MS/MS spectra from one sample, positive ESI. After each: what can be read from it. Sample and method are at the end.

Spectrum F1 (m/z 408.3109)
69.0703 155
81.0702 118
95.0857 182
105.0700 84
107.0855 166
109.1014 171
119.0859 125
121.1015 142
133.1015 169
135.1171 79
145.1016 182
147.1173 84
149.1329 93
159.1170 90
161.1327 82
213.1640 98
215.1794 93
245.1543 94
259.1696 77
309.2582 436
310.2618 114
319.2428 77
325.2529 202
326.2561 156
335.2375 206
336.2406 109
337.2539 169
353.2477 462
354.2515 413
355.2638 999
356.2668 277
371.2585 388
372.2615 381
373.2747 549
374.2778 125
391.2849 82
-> [M+NH4]+ of C24H38O4; best candidate, uncertain: 12-Ketolithocholic acid, CC(CCC(=O)O)C1CCC2C3CCC4CC(O)CCC4(C)C3CC(=O)C12C. Observed at 289 s.
Chance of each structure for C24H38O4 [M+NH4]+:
- 53% 12-Ketolithocholic acid, CC(CCC(=O)O)C1CCC2C3CCC4CC(O)CCC4(C)C3CC(=O)C12C
- 7% 7beta-Hydroxy-12-oxo-5beta-cholan-24-oic Acid, CC(CCC(=O)O)C1CCC2C3C(O)CC4CCCCC4(C)C3CC(=O)C12C
- 6% 3a,7k-chenodeoxy-cholic-acid, CC(CCC(=O)O)C1CCC2C3C(=O)CC4CC(O)CCC4(C)C3CCC12C
- 34% something else
Annotated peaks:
- 69.0703 C5H9+
- 81.0702 C6H9+
- 95.0857 C7H11+
- 105.0700 C8H9+
- 107.0855 C8H11+
- 109.1014 C8H13+
- 119.0859 C9H11+
- 121.1015 C9H13+
- 133.1015 C10H13+
- 135.1171 C10H15+
- 145.1016 C11H13+
- 147.1173 C11H15+
- 149.1329 C11H17+
- 159.1170 C12H15+
- 161.1327 C12H17+
- 213.1640 C16H21+ (C8H21NO4 lost)
- 215.1794 C16H23+ (C8H19NO4 lost)
- 309.2582 C23H33+ (CH9NO4 lost)
- 319.2428 C24H31+ (H11NO4 lost)
- 325.2529 C23H33O+ (CH9NO3 lost)
- 337.2539 C24H33O+ (H9NO3 lost)
- 355.2638 C24H35O2+ (2 H2O + NH3 lost)
- 373.2747 C24H37O3+ (H2O + NH3 lost)
- 391.2849 C24H39O4+ (NH3 lost)

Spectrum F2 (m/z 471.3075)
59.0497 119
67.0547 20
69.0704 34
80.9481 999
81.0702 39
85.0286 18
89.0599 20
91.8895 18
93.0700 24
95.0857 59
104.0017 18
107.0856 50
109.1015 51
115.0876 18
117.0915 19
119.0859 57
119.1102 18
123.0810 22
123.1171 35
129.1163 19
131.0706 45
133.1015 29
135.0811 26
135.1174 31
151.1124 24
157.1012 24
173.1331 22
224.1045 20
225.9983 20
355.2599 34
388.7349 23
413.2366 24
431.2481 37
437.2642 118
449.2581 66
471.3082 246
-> Best ion formula, uncertain: C27H44NaO5+. This scan alone may not settle the call. Some main peaks are unassigned, so the spectrum may be mixed. Observed at 294 s.

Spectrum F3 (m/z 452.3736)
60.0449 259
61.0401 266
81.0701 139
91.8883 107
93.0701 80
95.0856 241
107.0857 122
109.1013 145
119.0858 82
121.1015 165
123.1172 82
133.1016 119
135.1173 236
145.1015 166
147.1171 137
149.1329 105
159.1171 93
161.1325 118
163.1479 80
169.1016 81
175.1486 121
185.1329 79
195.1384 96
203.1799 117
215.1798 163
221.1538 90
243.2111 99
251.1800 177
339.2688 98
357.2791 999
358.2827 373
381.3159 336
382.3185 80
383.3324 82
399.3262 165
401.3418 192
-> Best ion formula, uncertain: C27H50NO4+. Observed at 295 s.
Annotated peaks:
- 81.0701 C6H9+
- 93.0701 C7H9+
- 95.0856 C7H11+
- 107.0857 C8H11+
- 109.1013 C8H13+
- 119.0858 C9H11+
- 121.1015 C9H13+
- 123.1172 C9H15+
- 133.1016 C10H13+
- 135.1173 C10H15+
- 145.1015 C11H13+
- 147.1171 C11H15+
- 149.1329 C11H17+
- 159.1171 C12H15+
- 161.1325 C12H17+
- 163.1479 C12H19+
- 169.1016 C13H13+
- 175.1486 C13H19+
- 185.1329 C14H17+
- 195.1384 C12H19O2+
- 203.1799 C15H23+
- 215.1798 C16H23+
- 221.1538 C14H21O2+
- 243.2111 C18H27+
- 339.2688 C24H35O+ (C3H15NO3 lost)
- 357.2791 C24H37O2+ (C3H13NO2 lost)
- 381.3159 C27H41O+ (H9NO3 lost)
- 399.3262 C27H43O2+ (2 H2O + NH3 lost)

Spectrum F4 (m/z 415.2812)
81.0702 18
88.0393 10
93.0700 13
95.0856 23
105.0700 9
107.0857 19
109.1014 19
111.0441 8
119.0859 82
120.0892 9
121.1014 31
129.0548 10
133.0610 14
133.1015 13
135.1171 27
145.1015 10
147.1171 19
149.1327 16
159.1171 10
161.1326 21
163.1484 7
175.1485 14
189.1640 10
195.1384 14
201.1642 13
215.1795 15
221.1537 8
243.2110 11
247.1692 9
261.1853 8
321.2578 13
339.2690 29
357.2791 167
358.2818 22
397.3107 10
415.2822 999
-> [M+Na]+ of C24H40O4; best candidate, uncertain: Deoxycholic acid, CC(CCC(=O)O)C1CCC2C3CCC4CC(O)CCC4(C)C3CC(O)C12C. Observed at 295 s.
Chance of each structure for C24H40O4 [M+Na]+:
- 62% Deoxycholic acid, CC(CCC(=O)O)C1CCC2C3CCC4CC(O)CCC4(C)C3CC(O)C12C
- 38% something else
Annotated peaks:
- 81.0702 C6H9+
- 93.0700 C7H9+
- 95.0856 C7H11+
- 105.0700 C8H9+
- 107.0857 C8H11+
- 109.1014 C8H13+
- 111.0441 C6H7O2+
- 119.0859 C9H11+
- 121.1014 C9H13+
- 129.0548 C6H9O3+
- 133.1015 C10H13+
- 135.1171 C10H15+
- 145.1015 C11H13+
- 147.1171 C11H15+
- 149.1327 C11H17+
- 159.1171 C12H15+
- 161.1326 C12H17+
- 163.1484 C12H19+
- 175.1485 C13H19+
- 189.1640 C14H21+
- 195.1384 C12H19O2+
- 201.1642 C15H21+
- 215.1795 C16H23+
- 221.1537 C14H21O2+ (C10H19NaO2 lost)
- 243.2110 C18H27+ (C6H13NaO4 lost)
- 247.1692 C16H23O2+ (C8H17NaO2 lost)
- 261.1853 C17H25O2+ (C7H15NaO2 lost)
- 321.2578 C24H33+ (H7NaO4 lost)
- 339.2690 C24H35O+ (H5NaO3 lost)
- 357.2791 C24H37O2+ (H3NaO2 lost)
- 415.2822 C24H40NaO4+ (precursor)

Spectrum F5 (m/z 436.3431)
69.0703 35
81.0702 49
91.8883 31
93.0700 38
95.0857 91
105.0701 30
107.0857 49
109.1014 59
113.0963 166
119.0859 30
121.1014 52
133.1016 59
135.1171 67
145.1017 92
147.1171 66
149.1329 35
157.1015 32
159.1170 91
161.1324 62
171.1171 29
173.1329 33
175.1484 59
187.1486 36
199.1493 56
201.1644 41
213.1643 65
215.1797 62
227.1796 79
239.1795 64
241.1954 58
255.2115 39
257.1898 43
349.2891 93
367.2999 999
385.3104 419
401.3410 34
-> Best ion formula, uncertain: C26H46NO4+. Observed at 296 s.

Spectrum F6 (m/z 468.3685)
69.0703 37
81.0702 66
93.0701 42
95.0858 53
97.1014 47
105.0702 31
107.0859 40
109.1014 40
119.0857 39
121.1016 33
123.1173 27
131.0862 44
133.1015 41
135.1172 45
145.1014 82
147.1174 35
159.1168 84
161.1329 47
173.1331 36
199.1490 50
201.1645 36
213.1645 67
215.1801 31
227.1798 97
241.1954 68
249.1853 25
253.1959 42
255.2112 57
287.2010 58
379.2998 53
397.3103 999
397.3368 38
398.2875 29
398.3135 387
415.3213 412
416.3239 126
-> Likely trihydroxycholestanoic acid, CC(CCCC(C)C1CCC2C3C(O)CC4CC(O)CCC4(C)C3CC(O)C12C)C(=O)O (C27H46O5, [M+NH4]+). Observed at 307 s.
Chance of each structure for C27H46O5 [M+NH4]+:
- 77% trihydroxycholestanoic acid, CC(CCCC(C)C1CCC2C3C(O)CC4CC(O)CCC4(C)C3CC(O)C12C)C(=O)O
- 3% CC(CCCC(C)C1CC(O)C2C3C(O)CC4CC(O)CCC4(C)C3CCC12C)C(=O)O
- 20% something else
Annotated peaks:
- 81.0702 C6H9+
- 93.0701 C7H9+
- 95.0858 C7H11+
- 97.1014 C7H13+
- 107.0859 C8H11+
- 131.0862 C10H11+
- 133.1015 C10H13+
- 135.1172 C10H15+
- 145.1014 C11H13+
- 159.1168 C12H15+
- 161.1329 C12H17+
- 199.1490 C15H19+
- 213.1645 C16H21+
- 227.1798 C17H23+
- 241.1954 C18H25+
- 253.1959 C19H25+
- 255.2112 C19H27+
- 379.2998 C27H39O+ (H11NO4 lost)
- 397.3103 C27H41O2+ (H9NO3 lost)
- 415.3213 C27H43O3+ (2 H2O + NH3 lost)

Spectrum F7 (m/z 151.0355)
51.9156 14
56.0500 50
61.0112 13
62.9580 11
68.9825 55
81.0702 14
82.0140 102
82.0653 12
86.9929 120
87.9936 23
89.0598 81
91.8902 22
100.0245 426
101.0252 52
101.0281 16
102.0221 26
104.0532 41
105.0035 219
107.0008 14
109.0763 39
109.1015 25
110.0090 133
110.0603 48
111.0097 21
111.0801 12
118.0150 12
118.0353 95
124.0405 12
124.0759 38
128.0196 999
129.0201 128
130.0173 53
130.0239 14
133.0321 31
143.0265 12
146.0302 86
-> Reads as magnesium adduct ion (MgC5H7N2O2+). Observed at 309 s.

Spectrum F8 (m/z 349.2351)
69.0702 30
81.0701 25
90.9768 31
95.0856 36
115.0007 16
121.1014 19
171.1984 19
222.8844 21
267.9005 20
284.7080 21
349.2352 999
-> C19H34NaO4+; most likely C19H34O4 as [M+Na]+. No structure assigned. This ion alone may not settle the call. Observed at 310 s.
Annotated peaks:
- 69.0702 C5H9+
- 81.0701 C6H9+
- 95.0856 C7H11+
- 115.0007 C2H4NaO4+
- 121.1014 C9H13+
- 349.2352 C19H34NaO4+ (precursor)

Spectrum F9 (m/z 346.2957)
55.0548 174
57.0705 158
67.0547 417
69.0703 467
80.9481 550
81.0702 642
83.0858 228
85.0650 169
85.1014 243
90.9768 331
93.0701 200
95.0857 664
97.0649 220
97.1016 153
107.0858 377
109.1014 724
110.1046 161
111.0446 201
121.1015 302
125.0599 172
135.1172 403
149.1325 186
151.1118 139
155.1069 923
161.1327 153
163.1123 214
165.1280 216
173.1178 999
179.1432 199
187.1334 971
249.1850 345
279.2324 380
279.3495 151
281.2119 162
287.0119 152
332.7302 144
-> Best ion formula, uncertain: C19H40NO4+. Observed at 310 s.
Annotated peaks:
- 55.0548 C4H7+
- 57.0705 C4H9+
- 67.0547 C5H7+
- 69.0703 C5H9+
- 81.0702 C6H9+
- 83.0858 C6H11+
- 85.0650 C5H9O+
- 85.1014 C6H13+
- 93.0701 C7H9+
- 95.0857 C7H11+
- 97.0649 C6H9O+
- 97.1016 C7H13+
- 107.0858 C8H11+
- 109.1014 C8H13+
- 111.0446 C6H7O2+
- 121.1015 C9H13+
- 125.0599 C7H9O2+
- 135.1172 C10H15+
- 149.1325 C11H17+ (C8H23NO4 lost)
- 151.1118 C10H15O+ (C9H25NO3 lost)
- 155.1069 C9H15O2+ (C10H25NO2 lost)
- 161.1327 C12H17+ (C7H23NO4 lost)
- 163.1123 C11H15O+ (C8H25NO3 lost)
- 165.1280 C11H17O+ (C8H23NO3 lost)
- 173.1178 C9H17O3+ (C10H23NO lost)
- 179.1432 C12H19O+ (C7H21NO3 lost)
- 187.1334 C10H19O3+ (C9H21NO lost)
- 279.2324 C18H31O2+ (CH9NO2 lost)

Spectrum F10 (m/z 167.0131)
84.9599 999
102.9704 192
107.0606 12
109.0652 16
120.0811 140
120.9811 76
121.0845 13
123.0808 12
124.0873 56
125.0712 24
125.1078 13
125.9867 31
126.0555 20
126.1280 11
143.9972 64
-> Reads as calcium adduct ion (CaC5H7N2O2+). Observed at 311 s.

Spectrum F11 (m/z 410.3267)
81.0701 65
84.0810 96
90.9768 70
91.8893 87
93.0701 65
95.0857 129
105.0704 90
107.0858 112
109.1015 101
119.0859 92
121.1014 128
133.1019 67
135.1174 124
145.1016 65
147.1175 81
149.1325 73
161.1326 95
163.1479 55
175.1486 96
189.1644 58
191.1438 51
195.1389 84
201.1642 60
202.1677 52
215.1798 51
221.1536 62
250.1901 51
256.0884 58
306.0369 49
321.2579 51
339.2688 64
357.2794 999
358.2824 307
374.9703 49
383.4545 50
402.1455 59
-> [M+NH4]+ of C24H40O4; probably ChenoDeoxyCholic acid, CC(CCC(=O)O)C1CCC2C3C(O)CC4CC(O)CCC4(C)C3CCC12C or a near isomer. Class: Steroids and steroid derivatives. Observed at 311 s.
Chance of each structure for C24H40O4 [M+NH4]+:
- 9% CC(CCC(=O)O)C1CCC2C3CCC4CC(O)CCC4(C)C3C(O)CC12C
- 6% ChenoDeoxyCholic acid, CC(CCC(=O)O)C1CCC2C3C(O)CC4CC(O)CCC4(C)C3CCC12C
- 5% Hyodeoxycholic acid, CC(CCC(=O)O)C1CCC2C3CC(O)C4CC(O)CCC4(C)C3CCC12C
- 5% Deoxycholic acid, CC(CCC(=O)O)C1CCC2C3CCC4CC(O)CCC4(C)C3CC(O)C12C
- 75% something else
Annotated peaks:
- 81.0701 C6H9+
- 93.0701 C7H9+
- 95.0857 C7H11+
- 105.0704 C8H9+
- 107.0858 C8H11+
- 109.1015 C8H13+
- 119.0859 C9H11+
- 121.1014 C9H13+
- 133.1019 C10H13+
- 135.1174 C10H15+
- 145.1016 C11H13+
- 147.1175 C11H15+
- 149.1325 C11H17+
- 161.1326 C12H17+
- 163.1479 C12H19+
- 175.1486 C13H19+
- 189.1644 C14H21+
- 191.1438 C13H19O+
- 195.1389 C12H19O2+
- 201.1642 C15H21+
- 215.1798 C16H23+ (C8H21NO4 lost)
- 221.1536 C14H21O2+ (C10H23NO2 lost)
- 321.2579 C24H33+ (H11NO4 lost)
- 339.2688 C24H35O+ (H9NO3 lost)
- 357.2794 C24H37O2+ (2 H2O + NH3 lost)

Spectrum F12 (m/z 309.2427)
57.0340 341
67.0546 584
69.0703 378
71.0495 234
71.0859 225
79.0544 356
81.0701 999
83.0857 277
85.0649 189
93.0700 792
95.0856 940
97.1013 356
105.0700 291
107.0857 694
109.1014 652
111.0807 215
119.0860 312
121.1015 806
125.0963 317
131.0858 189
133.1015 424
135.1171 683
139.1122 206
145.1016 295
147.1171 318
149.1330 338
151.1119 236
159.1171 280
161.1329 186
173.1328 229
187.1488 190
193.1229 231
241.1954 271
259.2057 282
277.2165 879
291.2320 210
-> Tentatively the lipid FA 18:3;O methyl ester (C19H32O3, [M+H]+). Observed at 316 s.
Annotated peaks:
- 57.0340 C3H5O+
- 67.0546 C5H7+
- 69.0703 C5H9+
- 71.0495 C4H7O+
- 71.0859 C5H11+
- 79.0544 C6H7+
- 81.0701 C6H9+
- 83.0857 C6H11+
- 85.0649 C5H9O+
- 93.0700 C7H9+
- 95.0856 C7H11+
- 97.1013 C7H13+
- 105.0700 C8H9+
- 107.0857 C8H11+
- 109.1014 C8H13+
- 111.0807 C7H11O+ (C12H22O2 lost)
- 119.0860 C9H11+ (C10H22O3 lost)
- 121.1015 C9H13+ (C10H20O3 lost)
- 125.0963 C8H13O+ (C11H20O2 lost)
- 131.0858 C10H11+ (C9H22O3 lost)
- 133.1015 C10H13+ (C9H20O3 lost)
- 135.1171 C10H15+ (C9H18O3 lost)
- 139.1122 C9H15O+ (C10H18O2 lost)
- 145.1016 C11H13+ (C8H20O3 lost)
- 147.1171 C11H15+ (C8H18O3 lost)
- 149.1330 C11H17+ (C8H16O3 lost)
- 151.1119 C10H15O+ (C9H18O2 lost)
- 159.1171 C12H15+ (C7H18O3 lost)
- 161.1329 C12H17+ (C7H16O3 lost)
- 193.1229 C12H17O2+ (C7H16O lost)
- 241.1954 C18H25+ (CH8O3 lost)
- 259.2057 C18H27O+ (CH6O2 lost)
- 277.2165 C18H29O2+ (CH4O lost)
- 291.2320 C19H31O2+ (H2O lost)

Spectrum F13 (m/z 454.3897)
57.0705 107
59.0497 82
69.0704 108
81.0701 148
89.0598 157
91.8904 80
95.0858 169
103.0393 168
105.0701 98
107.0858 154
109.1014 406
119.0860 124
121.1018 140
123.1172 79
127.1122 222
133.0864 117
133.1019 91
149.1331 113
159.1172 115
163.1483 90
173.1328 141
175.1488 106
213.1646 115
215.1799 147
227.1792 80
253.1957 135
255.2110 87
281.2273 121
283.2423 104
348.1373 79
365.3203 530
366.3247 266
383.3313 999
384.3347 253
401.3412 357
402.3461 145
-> [M+NH4]+ of C27H48O4; probably 5beta-cholestane-3alpha,7alpha,12alpha,26-tetrol, CC(CO)CCCC(C)C1CCC2C3C(O)CC4CC(O)CCC4(C)C3CC(O)C12C or a near isomer. Class: Steroids and steroid derivatives. Observed at 316 s.
Chance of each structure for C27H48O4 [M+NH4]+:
- 11% Cholestane-3,7,12,25-tetrol, CC(CCCC(C)(C)O)C1CCC2C3C(O)CC4CC(O)CCC4(C)C3CC(O)C12C
- 8% 5beta-cholestane-3alpha,7alpha,12alpha,26-tetrol, CC(CO)CCCC(C)C1CCC2C3C(O)CC4CC(O)CCC4(C)C3CC(O)C12C
- 5% 5beta-cholestane-3alpha,7alpha,12alpha,24-tetrol, CC(C)C(O)CCC(C)C1CCC2C3C(O)CC4CC(O)CCC4(C)C3CC(O)C12C
- 3% 5beta-Cholestane-3alpha,7alpha,12alpha,23-tetrol, CC(C)CC(O)CC(C)C1CCC2C3C(O)CC4CC(O)CCC4(C)C3CC(O)C12C
- 73% something else
Annotated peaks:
- 57.0705 C4H9+
- 59.0497 C3H7O+
- 69.0704 C5H9+
- 81.0701 C6H9+
- 95.0858 C7H11+
- 103.0393 C4H7O3+
- 105.0701 C8H9+
- 107.0858 C8H11+
- 109.1014 C8H13+
- 119.0860 C9H11+
- 121.1018 C9H13+
- 123.1172 C9H15+
- 127.1122 C8H15O+
- 133.1019 C10H13+
- 149.1331 C11H17+
- 159.1172 C12H15+
- 163.1483 C12H19+
- 173.1328 C13H17+
- 175.1488 C13H19+
- 213.1646 C16H21+
- 215.1799 C16H23+
- 227.1792 C17H23+
- 365.3203 C27H41+ (H11NO4 lost)
- 383.3313 C27H43O+ (H9NO3 lost)
- 401.3412 C27H45O2+ (2 H2O + NH3 lost)

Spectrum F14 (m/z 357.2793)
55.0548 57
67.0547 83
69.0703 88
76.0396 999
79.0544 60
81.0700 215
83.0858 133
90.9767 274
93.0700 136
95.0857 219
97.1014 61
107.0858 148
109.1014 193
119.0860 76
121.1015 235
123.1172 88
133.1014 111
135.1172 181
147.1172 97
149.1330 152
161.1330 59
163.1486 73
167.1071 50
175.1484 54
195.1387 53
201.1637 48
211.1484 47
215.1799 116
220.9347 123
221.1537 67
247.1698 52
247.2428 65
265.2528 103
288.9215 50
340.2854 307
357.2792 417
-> Best ion formula, uncertain: C24H37O2+. Observed at 317 s.
Annotated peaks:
- 55.0548 C4H7+
- 67.0547 C5H7+
- 69.0703 C5H9+
- 79.0544 C6H7+
- 81.0700 C6H9+
- 83.0858 C6H11+
- 93.0700 C7H9+
- 95.0857 C7H11+
- 97.1014 C7H13+
- 107.0858 C8H11+
- 109.1014 C8H13+
- 119.0860 C9H11+
- 121.1015 C9H13+
- 123.1172 C9H15+
- 133.1014 C10H13+
- 135.1172 C10H15+
- 147.1172 C11H15+
- 149.1330 C11H17+
- 161.1330 C12H17+ (C12H20O2 lost)
- 163.1486 C12H19+ (C12H18O2 lost)
- 167.1071 C10H15O2+ (C14H22 lost)
- 175.1484 C13H19+ (C11H18O2 lost)
- 195.1387 C12H19O2+ (C12H18 lost)
- 201.1637 C15H21+ (C9H16O2 lost)
- 211.1484 C16H19+ (C8H18O2 lost)
- 215.1799 C16H23+ (C8H14O2 lost)
- 221.1537 C14H21O2+ (C10H16 lost)
- 247.1698 C16H23O2+ (C8H14 lost)
- 247.2428 C18H31+ (C6H6O2 lost)
- 265.2528 C18H33O+ (C6H4O lost)
- 357.2792 C24H37O2+ (precursor)

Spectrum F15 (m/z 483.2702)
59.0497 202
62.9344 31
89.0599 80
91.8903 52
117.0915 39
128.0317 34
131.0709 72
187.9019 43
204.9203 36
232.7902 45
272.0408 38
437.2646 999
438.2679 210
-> Mass differences fit CH2O2 to 437.2646. Ranked ion formulas (unconfirmed): C24H39N2O8+ (score 0.88, explains 59%). Top candidate: [M+H]+ of C24H38N2O8. If C24H39N2O8+: main product ions: 437.2646 C23H37N2O6+, 131.0709 C6H11O3+, 89.0599 C4H9O2+, 59.0497 C3H7O+. Observed at 317 s.

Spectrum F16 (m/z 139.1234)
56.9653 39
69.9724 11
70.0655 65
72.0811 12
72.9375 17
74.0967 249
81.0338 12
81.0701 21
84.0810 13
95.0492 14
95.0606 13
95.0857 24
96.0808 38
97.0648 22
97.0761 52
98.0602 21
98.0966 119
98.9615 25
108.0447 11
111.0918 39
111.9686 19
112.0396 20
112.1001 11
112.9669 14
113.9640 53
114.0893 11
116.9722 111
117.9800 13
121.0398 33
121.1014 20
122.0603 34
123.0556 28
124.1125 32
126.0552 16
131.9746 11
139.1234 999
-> Best ion formula, uncertain: C8H15N2+. This spectrum alone may not be enough to confirm it. Observed at 318 s.
Annotated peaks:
- 70.0655 C4H8N+ (C4H7N lost)
- 72.0811 C4H10N+ (C4H5N lost)
- 74.0967 C4H12N+ (C4H3N lost)
- 81.0701 C6H9+ (C2H6N2 lost)
- 84.0810 C5H10N+ (C3H5N lost)
- 95.0606 C5H7N2+ (C3H8 lost)
- 95.0857 C7H11+ (CH4N2 lost)
- 96.0808 C6H10N+ (C2H5N lost)
- 97.0761 C5H9N2+ (C3H6 lost)
- 98.0966 C6H12N+ (C2H3N lost)
- 111.0918 C6H11N2+ (C2H4 lost)
- 139.1234 C8H15N2+ (precursor)

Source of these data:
Organism: Homo sapiens
Instrument: Q Exactive
Preparation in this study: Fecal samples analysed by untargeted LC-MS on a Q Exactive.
Clinical group: inflammatory bowel disease
Material: feces
Study: IBD Stool Samples Metabolomics
MassIVE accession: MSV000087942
